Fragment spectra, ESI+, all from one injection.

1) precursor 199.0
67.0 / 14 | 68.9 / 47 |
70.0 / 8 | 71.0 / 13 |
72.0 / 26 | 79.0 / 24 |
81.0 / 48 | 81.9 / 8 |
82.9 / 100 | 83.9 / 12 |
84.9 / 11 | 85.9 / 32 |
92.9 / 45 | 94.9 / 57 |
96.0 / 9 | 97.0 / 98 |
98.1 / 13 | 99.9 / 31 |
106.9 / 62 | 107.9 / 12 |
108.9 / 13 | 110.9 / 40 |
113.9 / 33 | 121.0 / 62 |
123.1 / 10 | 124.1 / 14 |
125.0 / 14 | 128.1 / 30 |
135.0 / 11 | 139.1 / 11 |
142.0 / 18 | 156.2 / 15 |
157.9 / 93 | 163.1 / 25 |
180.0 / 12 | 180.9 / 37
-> Likely inorganic or metal-containing ion. (p = 0.65). tR 0.9 min.

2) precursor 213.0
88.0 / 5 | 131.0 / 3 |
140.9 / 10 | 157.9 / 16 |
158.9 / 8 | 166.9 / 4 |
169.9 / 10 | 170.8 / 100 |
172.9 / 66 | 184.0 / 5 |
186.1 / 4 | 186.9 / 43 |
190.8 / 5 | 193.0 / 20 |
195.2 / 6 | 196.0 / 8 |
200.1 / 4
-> Likely inorganic or metal-containing ion. (p = 0.65). tR 1.2 min.

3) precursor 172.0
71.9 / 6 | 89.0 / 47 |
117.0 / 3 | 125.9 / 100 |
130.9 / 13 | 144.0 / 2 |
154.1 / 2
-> Likely inorganic or metal-containing ion. (p = 0.65). tR 1.1 min.

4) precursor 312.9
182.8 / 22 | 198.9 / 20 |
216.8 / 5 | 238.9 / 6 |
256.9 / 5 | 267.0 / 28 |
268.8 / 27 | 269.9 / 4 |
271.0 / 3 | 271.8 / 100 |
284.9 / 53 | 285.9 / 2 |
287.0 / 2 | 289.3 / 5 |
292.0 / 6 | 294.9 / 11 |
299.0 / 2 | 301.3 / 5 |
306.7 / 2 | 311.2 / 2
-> Likely inorganic or metal-containing ion. (p = 0.65). tR 1.2 min.

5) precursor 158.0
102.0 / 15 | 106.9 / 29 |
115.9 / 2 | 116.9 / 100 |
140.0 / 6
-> Likely inorganic or metal-containing ion. (p = 0.80). tR 1.0 min.

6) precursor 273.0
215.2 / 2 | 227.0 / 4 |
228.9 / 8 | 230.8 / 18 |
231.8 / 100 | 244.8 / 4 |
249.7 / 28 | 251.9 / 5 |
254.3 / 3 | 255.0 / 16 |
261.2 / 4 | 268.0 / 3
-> Likely inorganic or metal-containing ion. (p = 0.65). tR 1.1 min.

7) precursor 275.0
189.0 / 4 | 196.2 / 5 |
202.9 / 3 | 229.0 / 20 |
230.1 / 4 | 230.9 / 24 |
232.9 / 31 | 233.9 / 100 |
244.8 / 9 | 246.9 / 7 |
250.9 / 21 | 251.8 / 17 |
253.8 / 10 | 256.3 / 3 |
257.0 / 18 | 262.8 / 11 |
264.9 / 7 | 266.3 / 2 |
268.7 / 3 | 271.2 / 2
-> Likely inorganic or metal-containing ion. (p = 0.65). tR 1.2 min.

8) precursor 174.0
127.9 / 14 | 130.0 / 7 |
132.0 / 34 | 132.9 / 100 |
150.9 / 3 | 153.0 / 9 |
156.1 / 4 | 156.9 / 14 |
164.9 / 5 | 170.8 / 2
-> Likely inorganic or metal-containing ion. (p = 0.65). tR 1.1 min.

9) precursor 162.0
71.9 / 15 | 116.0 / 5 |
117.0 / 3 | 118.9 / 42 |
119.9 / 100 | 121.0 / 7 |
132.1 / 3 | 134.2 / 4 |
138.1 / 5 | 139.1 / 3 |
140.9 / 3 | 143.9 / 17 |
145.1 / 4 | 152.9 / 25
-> Likely inorganic or metal-containing ion. (p = 0.65). tR 0.6 min.

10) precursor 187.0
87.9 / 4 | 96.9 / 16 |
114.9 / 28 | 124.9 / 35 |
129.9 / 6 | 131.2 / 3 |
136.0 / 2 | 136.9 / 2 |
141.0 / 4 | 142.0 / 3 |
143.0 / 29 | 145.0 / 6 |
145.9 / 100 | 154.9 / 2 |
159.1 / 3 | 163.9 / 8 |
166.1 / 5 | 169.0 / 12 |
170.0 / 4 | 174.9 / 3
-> Likely inorganic or metal-containing ion. (p = 0.65). tR 1.0 min.

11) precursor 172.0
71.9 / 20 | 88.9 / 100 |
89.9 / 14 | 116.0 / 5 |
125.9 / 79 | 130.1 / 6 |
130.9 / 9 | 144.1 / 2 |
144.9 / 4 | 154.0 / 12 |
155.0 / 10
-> Likely inorganic or metal-containing ion. (p = 0.65). tR 0.7 min.

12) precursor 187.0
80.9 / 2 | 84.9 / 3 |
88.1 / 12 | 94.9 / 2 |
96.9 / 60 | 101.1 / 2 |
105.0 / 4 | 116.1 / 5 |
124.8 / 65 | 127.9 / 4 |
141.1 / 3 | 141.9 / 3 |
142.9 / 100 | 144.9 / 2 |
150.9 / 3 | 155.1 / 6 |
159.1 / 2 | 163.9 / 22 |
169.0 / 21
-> Likely inorganic or metal-containing ion. (p = 0.65). tR 0.3 min.

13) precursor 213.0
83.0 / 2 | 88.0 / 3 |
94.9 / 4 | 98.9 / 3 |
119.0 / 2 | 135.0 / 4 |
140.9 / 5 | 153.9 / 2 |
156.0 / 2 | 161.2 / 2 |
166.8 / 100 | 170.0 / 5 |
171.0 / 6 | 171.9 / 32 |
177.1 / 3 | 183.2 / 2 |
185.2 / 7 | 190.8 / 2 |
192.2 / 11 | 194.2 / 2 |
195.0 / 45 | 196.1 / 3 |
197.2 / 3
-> Likely inorganic or metal-containing ion. (p = 0.65). tR 0.2 min.

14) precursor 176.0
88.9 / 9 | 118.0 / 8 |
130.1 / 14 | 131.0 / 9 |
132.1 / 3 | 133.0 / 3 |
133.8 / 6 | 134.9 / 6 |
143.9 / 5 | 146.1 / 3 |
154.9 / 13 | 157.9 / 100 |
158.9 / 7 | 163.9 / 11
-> Likely inorganic or metal-containing ion. (p = 0.65). tR 0.6 min.

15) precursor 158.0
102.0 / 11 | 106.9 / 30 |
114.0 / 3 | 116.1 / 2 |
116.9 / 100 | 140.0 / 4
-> Likely inorganic or metal-containing ion. (p = 0.65). tR 0.3 min.

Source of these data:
Source given for the study: sea water
Acquired on: TSQ Vantage (Thermo Scientific)
Material: surface seawater
Method: reverse phase LC, TSQ Vantage SRM, ESI
Setting: coastal bay, surface water
Title: MetaboLights MTBLS293 - GNPS Metabolites from surface seawater collected in Narragansett Bay
